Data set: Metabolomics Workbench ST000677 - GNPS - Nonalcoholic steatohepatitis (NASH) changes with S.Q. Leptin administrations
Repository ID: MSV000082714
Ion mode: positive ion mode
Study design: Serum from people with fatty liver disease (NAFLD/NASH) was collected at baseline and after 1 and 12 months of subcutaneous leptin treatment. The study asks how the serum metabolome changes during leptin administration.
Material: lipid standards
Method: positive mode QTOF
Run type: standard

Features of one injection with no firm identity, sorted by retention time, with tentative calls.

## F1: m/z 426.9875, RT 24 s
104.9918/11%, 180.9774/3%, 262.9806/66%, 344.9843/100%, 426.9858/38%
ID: Reads as inorganic or metal-containing ion. Estimated probability 0.80.

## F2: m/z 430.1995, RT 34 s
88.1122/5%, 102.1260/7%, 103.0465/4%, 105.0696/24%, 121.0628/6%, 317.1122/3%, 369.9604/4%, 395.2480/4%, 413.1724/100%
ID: Mass differences fit NH3 to 413.1724. By mass alone: 105.0696 C8H9+, 88.1122 C5H14N+.

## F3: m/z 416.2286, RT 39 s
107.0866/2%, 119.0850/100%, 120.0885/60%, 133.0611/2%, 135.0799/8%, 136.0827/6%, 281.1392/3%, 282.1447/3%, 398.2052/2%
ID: By mass alone: 119.0850 C9H11+.

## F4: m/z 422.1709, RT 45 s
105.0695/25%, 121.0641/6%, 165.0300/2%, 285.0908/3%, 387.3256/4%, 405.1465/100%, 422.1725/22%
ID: By mass alone: 105.0695 C8H9+. Ranked ion formulas (unconfirmed): C18H29N3NaO5S+ (87% of fragment height); C21H29NO6P+ (83% of fragment height); C20H25FN3O6+ (83% of fragment height).

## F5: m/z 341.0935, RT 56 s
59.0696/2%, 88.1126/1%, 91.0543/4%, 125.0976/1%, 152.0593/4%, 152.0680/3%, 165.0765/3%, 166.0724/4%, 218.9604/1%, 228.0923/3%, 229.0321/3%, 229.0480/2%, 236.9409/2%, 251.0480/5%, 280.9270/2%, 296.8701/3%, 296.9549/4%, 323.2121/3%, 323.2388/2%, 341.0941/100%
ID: By mass alone: 91.0543 C7H7+, 88.1126 C5H14N+. Often a marker: 91.0543 (benzyl or tropylium); isomers are possible.

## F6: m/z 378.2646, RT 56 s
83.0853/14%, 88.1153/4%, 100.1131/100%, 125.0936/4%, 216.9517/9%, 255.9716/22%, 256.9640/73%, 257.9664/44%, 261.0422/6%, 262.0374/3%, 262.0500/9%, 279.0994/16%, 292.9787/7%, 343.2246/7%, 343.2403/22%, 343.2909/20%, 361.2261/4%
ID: Best ion formula, uncertain: C22H36NO4+. A better scan would help confirm this.

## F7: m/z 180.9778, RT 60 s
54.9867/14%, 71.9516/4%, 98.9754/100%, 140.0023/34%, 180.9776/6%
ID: Reads as inorganic or metal-containing ion. Estimated probability 0.80.

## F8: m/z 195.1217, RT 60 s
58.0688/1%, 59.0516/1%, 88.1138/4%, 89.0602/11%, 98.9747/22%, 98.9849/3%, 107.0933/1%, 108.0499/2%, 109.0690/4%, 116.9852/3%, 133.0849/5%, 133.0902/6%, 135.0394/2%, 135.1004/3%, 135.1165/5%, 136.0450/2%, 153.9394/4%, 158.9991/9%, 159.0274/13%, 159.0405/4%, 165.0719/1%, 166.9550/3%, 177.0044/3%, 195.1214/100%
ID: Mass differences fit C2H4O2 to 135.1004. By mass alone: 135.1165 C10H15+, 135.1004 C6H15O3+, 89.0602 C4H9O2+. Often a marker: 89.0602 (polyethylene glycol unit); isomers are possible.

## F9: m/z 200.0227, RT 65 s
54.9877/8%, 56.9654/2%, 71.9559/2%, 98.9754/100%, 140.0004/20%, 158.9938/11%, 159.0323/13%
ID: Reads as calcium adduct ion (CaC6H10NO4+). Estimated probability 0.80.

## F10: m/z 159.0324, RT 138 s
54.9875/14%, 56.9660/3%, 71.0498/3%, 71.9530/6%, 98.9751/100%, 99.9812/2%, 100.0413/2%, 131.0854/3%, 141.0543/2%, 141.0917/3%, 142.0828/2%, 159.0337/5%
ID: Reads as inorganic or metal-containing ion. Estimated probability 0.80.

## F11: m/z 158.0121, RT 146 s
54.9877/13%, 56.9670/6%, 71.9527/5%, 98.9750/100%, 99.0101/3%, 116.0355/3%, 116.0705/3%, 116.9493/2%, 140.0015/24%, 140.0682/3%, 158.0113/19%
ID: Reads as inorganic or metal-containing ion. Estimated probability 0.80.

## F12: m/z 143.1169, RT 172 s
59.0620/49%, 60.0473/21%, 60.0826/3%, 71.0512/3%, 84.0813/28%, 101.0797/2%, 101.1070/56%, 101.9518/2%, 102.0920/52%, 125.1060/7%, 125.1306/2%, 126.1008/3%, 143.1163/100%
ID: Mass differences fit H2O to 125.1060, C2H2O to 101.1070. Best ion formula, uncertain: C7H15N2O+. This spectrum alone may not be enough to confirm it. Estimated probability 0.69.

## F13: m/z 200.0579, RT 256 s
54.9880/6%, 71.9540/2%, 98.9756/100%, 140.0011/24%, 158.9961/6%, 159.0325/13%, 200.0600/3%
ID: Reads as calcium adduct ion (CaC7H14NO3+). Estimated probability 0.58.

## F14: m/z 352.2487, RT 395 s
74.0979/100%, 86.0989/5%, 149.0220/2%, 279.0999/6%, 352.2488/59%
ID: The ion is C20H34NO4+. A better scan would help confirm this.

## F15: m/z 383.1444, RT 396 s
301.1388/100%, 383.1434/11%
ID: Best ion formula, uncertain: C20H24NaO6+. Estimated probability 0.67.

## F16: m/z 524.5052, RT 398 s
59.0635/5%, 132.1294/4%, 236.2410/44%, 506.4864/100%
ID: Best ion formula, uncertain: C33H66NO3+. A better scan would help confirm this. Much of the strong signal is not assigned to this ion.
